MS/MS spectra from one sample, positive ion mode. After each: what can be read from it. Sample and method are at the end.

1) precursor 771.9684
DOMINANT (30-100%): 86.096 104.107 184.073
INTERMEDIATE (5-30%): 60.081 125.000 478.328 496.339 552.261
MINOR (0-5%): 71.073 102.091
Small ions: 104.107 C5H14NO+, 86.096 C5H12N+, 60.081 C3H10N+. No confident formula. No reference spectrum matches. RT = 7.6 min

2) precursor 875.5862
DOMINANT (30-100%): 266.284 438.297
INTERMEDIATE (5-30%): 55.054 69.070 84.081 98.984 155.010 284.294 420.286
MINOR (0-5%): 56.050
Tentative composition C42H89N2O12P2+. (p = 0.58). RT = 7.8 min.
Peaks:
55.054: C4H7+
56.050: C3H6N+
69.070: C5H9+
84.081: C5H10N+
98.984: H4O4P+
155.010: C3H8O5P+
266.284: C18H36N+
284.294: C18H38NO+
420.286: C21H43NO5P+
438.297: C21H45NO6P+

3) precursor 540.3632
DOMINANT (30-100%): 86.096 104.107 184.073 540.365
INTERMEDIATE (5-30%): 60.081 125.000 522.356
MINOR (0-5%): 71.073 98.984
Ion C26H55NO8P+, likely [M+H]+ of C26H54NO8P; structure open. Likely class: Glycerophospholipids. (p = 0.95). RT = 7.7 min.
Peaks:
60.081: C3H10N+
86.096: C5H12N+
104.107: C5H14NO+
125.000: C2H6O4P+
184.073: C5H15NO4P+
522.356: C26H53NO7P+ (loss of H2O)
540.365: precursor

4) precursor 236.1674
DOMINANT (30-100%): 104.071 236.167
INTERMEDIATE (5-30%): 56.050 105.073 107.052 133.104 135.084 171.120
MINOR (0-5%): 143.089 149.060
Ranked ion formulas (unconfirmed): C11H26NO2S+ 0.78. If right, neutral C11H25NO2S, [M+H]+. If C11H26NO2S+: peaks explained: 171.120 C10H19S+, 143.089 C8H15S+, 135.084 C6H15OS+, 133.104 C7H17S+, 107.052 C4H11OS+, 104.071 C4H10NO2+, 56.050 C3H6N+. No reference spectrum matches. RT = 8.0 min

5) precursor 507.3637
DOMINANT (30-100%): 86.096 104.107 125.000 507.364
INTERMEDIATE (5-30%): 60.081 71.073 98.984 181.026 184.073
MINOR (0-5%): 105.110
Likely the lipid LPC O-18:2 (C26H52NO6P, [M+H]+). What was isolated is the M+1 isotope of that ion. (p = 0.84). RT = 7.9 min

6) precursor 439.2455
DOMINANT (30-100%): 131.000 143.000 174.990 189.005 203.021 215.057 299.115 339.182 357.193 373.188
Tentative composition C20H40O8P+. This scan alone may not settle the call. Some main peaks are unassigned, so the spectrum may be mixed. RT = 7.9 min

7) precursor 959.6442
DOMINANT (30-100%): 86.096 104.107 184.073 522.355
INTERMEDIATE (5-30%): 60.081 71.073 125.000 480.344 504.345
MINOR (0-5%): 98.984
Small ions: 104.107 C5H14NO+, 86.096 C5H12N+, 60.081 C3H10N+. No confident formula. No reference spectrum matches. RT = 7.8 min

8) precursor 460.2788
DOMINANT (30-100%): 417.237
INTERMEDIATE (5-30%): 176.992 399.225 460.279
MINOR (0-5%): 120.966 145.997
A weak lead: LPE O-16:1, C21H44NO6P, [M+Na]+. (p = 0.54). RT = 7.8 min.
Peaks:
176.992: C3H7NaO5P+
417.237: C19H39NaO6P+ (loss of C2H5N)
460.279: precursor

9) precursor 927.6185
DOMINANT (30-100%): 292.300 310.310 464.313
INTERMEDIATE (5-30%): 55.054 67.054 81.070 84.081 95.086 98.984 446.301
Tentative composition C46H93N2O12P2+. (p = 0.53). RT = 7.9 min.
Peaks:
55.054: C4H7+
67.054: C5H7+
81.070: C6H9+
84.081: C5H10N+
95.086: C7H11+
98.984: H4O4P+
292.300: C20H38N+
310.310: C20H40NO+
446.301: C23H45NO5P+
464.313: C23H47NO6P+

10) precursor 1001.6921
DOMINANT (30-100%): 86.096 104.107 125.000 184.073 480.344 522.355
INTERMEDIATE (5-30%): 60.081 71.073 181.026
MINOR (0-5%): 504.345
Small ions: 104.107 C5H14NO+, 86.096 C5H12N+, 60.081 C3H10N+. No confident formula. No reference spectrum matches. RT = 7.8 min

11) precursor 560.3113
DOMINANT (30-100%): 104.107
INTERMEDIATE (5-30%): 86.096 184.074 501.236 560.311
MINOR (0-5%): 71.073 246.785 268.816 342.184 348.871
Likely the lipid LPC 18:1 (C26H52NO7P, [M+K]+). (p = 0.88). RT = 7.7 min.
Peaks:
86.096: C5H12N+
104.107: C5H14NO+
501.236: C23H43KO7P+ (loss of C3H9N)
560.311: precursor

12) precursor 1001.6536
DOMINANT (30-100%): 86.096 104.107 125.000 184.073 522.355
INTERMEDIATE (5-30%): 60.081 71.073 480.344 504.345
Small ions: 104.107 C5H14NO+, 86.096 C5H12N+, 60.081 C3H10N+. No confident formula. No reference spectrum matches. RT = 7.7 min

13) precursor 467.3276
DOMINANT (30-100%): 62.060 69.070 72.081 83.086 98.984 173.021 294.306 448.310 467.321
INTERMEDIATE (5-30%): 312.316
Small ions: 83.086 C6H11+, 72.081 C4H10N+, 69.070 C5H9+, 62.060 C2H8NO+. No confident formula. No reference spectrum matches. RT = 7.9 min

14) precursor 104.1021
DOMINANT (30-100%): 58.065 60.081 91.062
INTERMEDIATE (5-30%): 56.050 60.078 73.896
No confident formula. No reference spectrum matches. RT = 7.6 min

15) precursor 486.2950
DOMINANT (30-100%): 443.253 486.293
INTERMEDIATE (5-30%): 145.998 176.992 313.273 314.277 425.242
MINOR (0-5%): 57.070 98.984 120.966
Likely the lipid LPE O-18:2 (C23H46NO6P, [M+Na]+). (p = 0.84). RT = 7.9 min.
Peaks:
57.070: C4H9+
145.998: C2H6NNaO3P+
176.992: C3H7NaO5P+
313.273: C19H37O3+
425.242: C21H39NaO5P+ (loss of C2H7NO)
443.253: C21H41NaO6P+ (loss of C2H5N)
486.293: precursor

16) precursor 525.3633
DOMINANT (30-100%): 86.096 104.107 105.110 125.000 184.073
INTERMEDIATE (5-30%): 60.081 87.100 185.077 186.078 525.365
Small ions: 104.107 C5H14NO+, 86.096 C5H12N+, 60.081 C3H10N+. No confident formula. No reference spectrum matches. RT = 7.8 min

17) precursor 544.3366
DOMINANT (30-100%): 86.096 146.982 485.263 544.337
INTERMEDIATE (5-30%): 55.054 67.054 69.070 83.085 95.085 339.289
Likely the lipid LPC 18:1 (C26H52NO7P, [M+Na]+). (p = 0.89). RT = 7.7 min.
Peaks:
55.054: C4H7+
67.054: C5H7+
69.070: C5H9+
83.085: C6H11+
86.096: C5H12N+
95.085: C7H11+
146.982: C2H5NaO4P+
339.289: C21H39O3+
485.263: C23H43NaO7P+ (loss of C3H9N)
544.337: precursor

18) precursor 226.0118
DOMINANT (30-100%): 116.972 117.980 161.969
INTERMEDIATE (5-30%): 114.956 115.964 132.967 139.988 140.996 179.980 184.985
Likely inorganic or metal-containing ion. (p = 0.80). RT = 8.0 min

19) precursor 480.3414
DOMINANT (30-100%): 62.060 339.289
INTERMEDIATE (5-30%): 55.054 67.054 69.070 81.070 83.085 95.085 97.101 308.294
Small ions: 97.101 C7H13+, 95.085 C7H11+, 83.085 C6H11+, 81.070 C6H9+, 69.070 C5H9+, 67.054 C5H7+, 62.060 C2H8NO+, 55.054 C4H7+. Ranked ion formulas (unconfirmed): C26H46N3O5+ 0.22. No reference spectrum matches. RT = 7.7 min

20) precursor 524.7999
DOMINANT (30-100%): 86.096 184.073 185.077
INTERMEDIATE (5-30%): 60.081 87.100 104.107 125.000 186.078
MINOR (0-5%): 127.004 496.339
Small ions: 104.107 C5H14NO+, 86.096 C5H12N+, 60.081 C3H10N+. No confident formula. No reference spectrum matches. RT = 7.6 min

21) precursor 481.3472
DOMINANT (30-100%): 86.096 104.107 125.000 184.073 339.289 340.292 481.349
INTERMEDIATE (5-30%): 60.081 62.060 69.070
Likely the lipid LPC O-16:1 (C24H50NO6P, [M+H]+). What was isolated is the M+1 isotope of that ion. (p = 0.75). RT = 7.7 min

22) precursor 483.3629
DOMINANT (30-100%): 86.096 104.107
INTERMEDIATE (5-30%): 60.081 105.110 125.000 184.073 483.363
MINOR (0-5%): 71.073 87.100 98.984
Likely the lipid LPC O-16:0 (C24H52NO6P, [M+H]+). What was isolated is the M+1 isotope of that ion. (p = 0.85). RT = 7.8 min

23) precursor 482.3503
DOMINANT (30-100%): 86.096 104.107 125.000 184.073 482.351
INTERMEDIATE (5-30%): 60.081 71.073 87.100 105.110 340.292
Small ions: 104.107 C5H14NO+, 86.096 C5H12N+, 60.081 C3H10N+. No confident formula. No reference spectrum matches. RT = 7.8 min

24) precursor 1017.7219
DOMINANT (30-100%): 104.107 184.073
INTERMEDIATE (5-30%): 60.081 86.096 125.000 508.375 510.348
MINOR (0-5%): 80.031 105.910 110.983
Small ions: 104.107 C5H14NO+, 86.096 C5H12N+, 60.081 C3H10N+. No confident formula. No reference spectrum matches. RT = 7.9 min

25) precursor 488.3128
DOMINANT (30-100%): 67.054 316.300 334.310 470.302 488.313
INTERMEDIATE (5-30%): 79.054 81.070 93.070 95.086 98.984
Ion C25H47NO6P+, likely [M+H]+ of C25H46NO6P; structure open. (p = 0.84). RT = 7.7 min.
Peaks:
67.054: C5H7+
79.054: C6H7+
81.070: C6H9+
93.070: C7H9+
95.086: C7H11+
98.984: H4O4P+
316.300: C22H38N+
334.310: C22H40NO+
470.302: C25H45NO5P+ (loss of H2O)
488.313: precursor
Chance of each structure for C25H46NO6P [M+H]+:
CCCCCC=CCC=CCC=CCC=CCCCCNCCOP(=O)(O)OCC(O)CO (in silico) (0.14)
CCCCCC=CCC=CCCCCCCCCC#COCC(O)COP(=O)(O)OCCN (0.06)
not listed (0.80)

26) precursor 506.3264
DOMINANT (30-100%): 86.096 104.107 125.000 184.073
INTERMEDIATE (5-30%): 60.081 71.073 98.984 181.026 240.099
Ion C25H49NO7P+, likely [M+H]+ of C25H48NO7P; structure open. Likely class: Glycerophospholipids. (p = 0.97). RT = 7.9 min.
Peaks:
60.081: C3H10N+
86.096: C5H12N+
98.984: H4O4P+
104.107: C5H14NO+
125.000: C2H6O4P+
181.026: C5H10O5P+
184.073: C5H15NO4P+
240.099: C8H19NO5P+

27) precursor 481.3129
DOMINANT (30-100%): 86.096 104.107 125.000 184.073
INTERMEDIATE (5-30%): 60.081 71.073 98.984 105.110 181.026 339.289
The ion is C23H47NO7P+. Likely class: Glycerophospholipids. What was isolated is the M+1 isotope of that ion. (p = 0.98). RT = 7.8 min

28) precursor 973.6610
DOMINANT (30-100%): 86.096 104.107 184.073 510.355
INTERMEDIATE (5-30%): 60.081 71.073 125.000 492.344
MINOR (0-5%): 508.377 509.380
Small ions: 104.107 C5H14NO+, 86.096 C5H12N+, 60.081 C3H10N+. No confident formula. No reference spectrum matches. RT = 7.9 min

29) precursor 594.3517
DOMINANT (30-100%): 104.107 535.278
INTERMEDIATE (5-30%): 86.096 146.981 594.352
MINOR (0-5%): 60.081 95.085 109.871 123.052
A weak lead: LPC 22:4, C30H54NO7P, [M+Na]+. (p = 0.62). RT = 7.8 min.
Peaks:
86.096: C5H12N+
104.107: C5H14NO+
146.981: C2H5NaO4P+
535.278: C27H45NaO7P+ (loss of C3H9N)
594.352: precursor

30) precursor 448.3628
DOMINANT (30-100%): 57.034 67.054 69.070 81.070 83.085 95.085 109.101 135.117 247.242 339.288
Tentatively Diglyceryl monooleate, CCCCCCCCC=CCCCCCCCC(=O)OCC(O)COCC(O)CO or a related isomer (C24H46O6, [M+NH4]+). Likely class: Glycerolipids. (p = 0.51). RT = 7.8 min.
Peaks:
57.034: C3H5O+
67.054: C5H7+
69.070: C5H9+
81.070: C6H9+
83.085: C6H11+
95.085: C7H11+
109.101: C8H13+
135.117: C10H15+
339.288: C21H39O3+
Chance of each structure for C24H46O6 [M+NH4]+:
Diglyceryl monooleate, CCCCCCCCC=CCCCCCCCC(=O)OCC(O)COCC(O)CO (0.28)
[2-(2,3-dihydroxypropoxy)-3-hydroxypropyl] octadec-9-enoate, CCCCCCCCC=CCCCCCCCC(=O)OCC(CO)OCC(O)CO (0.09)
CCCCCCCCC=CCCCCCCCC(=O)OC(CO)COCC(O)CO (0.06)
not listed (0.57)

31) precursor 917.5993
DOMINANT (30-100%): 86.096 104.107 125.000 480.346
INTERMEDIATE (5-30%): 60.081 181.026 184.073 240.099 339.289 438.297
Small ions: 104.107 C5H14NO+, 86.096 C5H12N+, 60.081 C3H10N+. No confident formula. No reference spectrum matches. RT = 7.8 min

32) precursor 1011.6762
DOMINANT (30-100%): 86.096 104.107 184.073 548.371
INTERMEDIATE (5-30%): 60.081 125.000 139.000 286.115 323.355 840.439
Small ions: 104.107 C5H14NO+, 86.096 C5H12N+, 60.081 C3H10N+. No confident formula. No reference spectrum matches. RT = 7.9 min

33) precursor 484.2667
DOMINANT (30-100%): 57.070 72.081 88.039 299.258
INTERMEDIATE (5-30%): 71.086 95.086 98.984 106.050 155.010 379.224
A weak lead: LPS 15:0, C21H42NO9P, [M+H]+. (p = 0.59). RT = 7.7 min.
Peaks:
57.070: C4H9+
71.086: C5H11+
72.081: C4H10N+
88.039: C3H6NO2+
95.086: C7H11+
98.984: H4O4P+
106.050: C3H8NO3+
155.010: C3H8O5P+
299.258: C18H35O3+
379.224: C18H36O6P+

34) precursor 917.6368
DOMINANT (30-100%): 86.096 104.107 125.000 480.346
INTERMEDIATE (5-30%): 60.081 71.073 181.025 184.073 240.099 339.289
Small ions: 104.107 C5H14NO+, 86.096 C5H12N+, 60.081 C3H10N+. No confident formula. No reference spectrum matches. RT = 7.8 min

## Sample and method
Organism or sample type: Mus musculus
Acquired on: Q Exactive
This injection: genotype: wild type; extract: 70% methanol; material: cecum
Dataset: BAAT knockout mouse metabolome
